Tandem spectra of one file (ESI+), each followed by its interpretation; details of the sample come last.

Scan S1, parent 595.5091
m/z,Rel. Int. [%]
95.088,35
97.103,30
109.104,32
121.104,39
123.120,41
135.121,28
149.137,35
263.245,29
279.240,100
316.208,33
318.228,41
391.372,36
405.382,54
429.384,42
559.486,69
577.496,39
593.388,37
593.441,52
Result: Precursor loses H2O to 577.496, 2 H2O to 559.486. By mass alone: 97.103 C7H13+. Observed at 9.0 min.

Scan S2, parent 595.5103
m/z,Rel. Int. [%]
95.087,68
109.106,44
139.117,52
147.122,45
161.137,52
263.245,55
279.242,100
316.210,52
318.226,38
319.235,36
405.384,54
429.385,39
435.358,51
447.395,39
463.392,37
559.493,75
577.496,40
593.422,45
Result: Precursor loses H2O to 577.496, 2 H2O to 559.493. By mass alone: 95.087 C7H11+. Observed at 9.1 min.

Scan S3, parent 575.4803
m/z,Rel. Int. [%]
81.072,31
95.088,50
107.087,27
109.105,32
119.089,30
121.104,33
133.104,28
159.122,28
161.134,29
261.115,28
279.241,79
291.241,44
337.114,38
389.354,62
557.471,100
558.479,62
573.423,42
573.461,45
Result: Precursor loses H2O to 557.471. By mass alone: 107.087 C8H11+. Observed at 9.1 min.

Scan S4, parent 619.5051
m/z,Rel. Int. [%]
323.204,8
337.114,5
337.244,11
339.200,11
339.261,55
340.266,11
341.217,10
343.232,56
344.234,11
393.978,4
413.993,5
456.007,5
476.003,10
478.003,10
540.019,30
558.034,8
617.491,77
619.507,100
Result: Formula candidates: C37H67N2O5+ (score 0.08, explains 63%). Observed at 9.4 min.

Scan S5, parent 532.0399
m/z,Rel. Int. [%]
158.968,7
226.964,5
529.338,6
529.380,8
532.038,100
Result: Reads as inorganic or metal-containing ion. This scan alone may not settle the call. Observed at 9.6 min.

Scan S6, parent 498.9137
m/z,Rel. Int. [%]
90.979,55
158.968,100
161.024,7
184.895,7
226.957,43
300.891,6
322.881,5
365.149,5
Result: Reads as inorganic or metal-containing ion. Observed at 9.9 min.

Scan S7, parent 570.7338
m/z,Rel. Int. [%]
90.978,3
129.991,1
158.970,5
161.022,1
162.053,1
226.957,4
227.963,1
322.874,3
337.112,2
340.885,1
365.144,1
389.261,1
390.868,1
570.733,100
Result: Reads as inorganic or metal-containing ion. Observed at 10.0 min.

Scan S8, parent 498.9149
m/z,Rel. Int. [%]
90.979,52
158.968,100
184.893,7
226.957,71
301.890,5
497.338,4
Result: Reads as inorganic or metal-containing ion. Observed at 10.0 min.

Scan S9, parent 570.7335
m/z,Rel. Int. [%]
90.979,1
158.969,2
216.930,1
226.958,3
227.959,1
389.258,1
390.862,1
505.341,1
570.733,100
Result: Reads as inorganic or metal-containing ion. Observed at 10.0 min.

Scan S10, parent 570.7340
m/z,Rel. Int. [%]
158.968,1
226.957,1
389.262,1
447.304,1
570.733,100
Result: Reads as inorganic or metal-containing ion. This scan alone may not settle the call. Observed at 10.1 min.

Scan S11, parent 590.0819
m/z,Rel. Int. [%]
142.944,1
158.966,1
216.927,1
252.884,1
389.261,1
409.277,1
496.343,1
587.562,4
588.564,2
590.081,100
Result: Reads as inorganic or metal-containing ion. Observed at 10.2 min.

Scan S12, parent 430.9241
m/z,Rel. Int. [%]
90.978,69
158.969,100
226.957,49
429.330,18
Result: Reads as inorganic or metal-containing ion. Observed at 10.4 min.

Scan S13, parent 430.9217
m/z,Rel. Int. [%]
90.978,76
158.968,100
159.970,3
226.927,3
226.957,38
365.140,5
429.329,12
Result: Reads as inorganic or metal-containing ion. Observed at 10.9 min.

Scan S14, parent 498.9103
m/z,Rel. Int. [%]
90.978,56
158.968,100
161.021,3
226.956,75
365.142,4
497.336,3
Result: Reads as inorganic or metal-containing ion. Observed at 10.9 min.

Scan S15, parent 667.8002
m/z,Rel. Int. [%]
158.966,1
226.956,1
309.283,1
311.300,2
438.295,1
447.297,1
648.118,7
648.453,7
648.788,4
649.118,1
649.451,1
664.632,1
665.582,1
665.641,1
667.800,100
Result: Reads as inorganic or metal-containing ion. This scan alone may not settle the call. Observed at 11.2 min.

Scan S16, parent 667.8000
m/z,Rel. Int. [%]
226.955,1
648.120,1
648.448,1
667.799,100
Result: Reads as inorganic or metal-containing ion. This scan alone may not settle the call. Observed at 11.2 min.

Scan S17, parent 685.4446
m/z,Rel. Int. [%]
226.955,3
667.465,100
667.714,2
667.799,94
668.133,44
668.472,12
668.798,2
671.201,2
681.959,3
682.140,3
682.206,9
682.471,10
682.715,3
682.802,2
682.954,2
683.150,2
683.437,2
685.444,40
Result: Tentative composition C42H63NaO4P+. Another ion of the same compound would help confirm this. Some main peaks are unassigned, so the spectrum may be mixed. Observed at 11.3 min.

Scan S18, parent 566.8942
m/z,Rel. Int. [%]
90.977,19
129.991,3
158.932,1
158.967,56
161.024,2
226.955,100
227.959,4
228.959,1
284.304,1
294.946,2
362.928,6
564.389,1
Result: Reads as inorganic or metal-containing ion. Observed at 11.4 min.

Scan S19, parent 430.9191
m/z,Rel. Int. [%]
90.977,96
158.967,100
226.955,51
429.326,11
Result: Reads as salt cluster ion (C6H6O12Na7+). Observed at 11.4 min.

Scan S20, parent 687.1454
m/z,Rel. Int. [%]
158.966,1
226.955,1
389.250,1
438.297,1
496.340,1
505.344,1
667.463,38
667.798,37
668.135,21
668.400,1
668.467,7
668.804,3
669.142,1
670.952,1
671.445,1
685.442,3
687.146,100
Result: Reads as inorganic or metal-containing ion. This scan alone may not settle the call. Observed at 11.4 min.

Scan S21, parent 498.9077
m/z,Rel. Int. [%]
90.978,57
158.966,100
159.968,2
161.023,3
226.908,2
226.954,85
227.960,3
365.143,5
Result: Reads as salt cluster ion (C7H3O10F6Na6+). Observed at 11.5 min.

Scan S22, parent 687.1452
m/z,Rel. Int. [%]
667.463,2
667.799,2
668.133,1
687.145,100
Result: Reads as inorganic or metal-containing ion. This scan alone may not settle the call. Observed at 11.5 min.

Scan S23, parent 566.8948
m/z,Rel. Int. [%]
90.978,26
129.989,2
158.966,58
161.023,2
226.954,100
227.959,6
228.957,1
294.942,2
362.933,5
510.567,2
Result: Reads as inorganic or metal-containing ion. Observed at 11.6 min.

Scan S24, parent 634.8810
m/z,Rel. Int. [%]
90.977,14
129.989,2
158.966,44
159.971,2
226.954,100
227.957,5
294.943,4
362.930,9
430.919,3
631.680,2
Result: Reads as inorganic or metal-containing ion. Observed at 11.7 min.

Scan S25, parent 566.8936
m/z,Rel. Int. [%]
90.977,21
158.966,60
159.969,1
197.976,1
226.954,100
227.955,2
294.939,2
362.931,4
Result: Reads as inorganic or metal-containing ion. Observed at 11.7 min.

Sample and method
Source: Homo sapiens
Instrument: impact
Preparation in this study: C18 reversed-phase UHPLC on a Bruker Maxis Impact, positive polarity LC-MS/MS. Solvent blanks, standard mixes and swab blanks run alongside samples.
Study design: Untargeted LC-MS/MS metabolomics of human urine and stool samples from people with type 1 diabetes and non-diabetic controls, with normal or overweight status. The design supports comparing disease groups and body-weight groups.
Material: Urine
Method: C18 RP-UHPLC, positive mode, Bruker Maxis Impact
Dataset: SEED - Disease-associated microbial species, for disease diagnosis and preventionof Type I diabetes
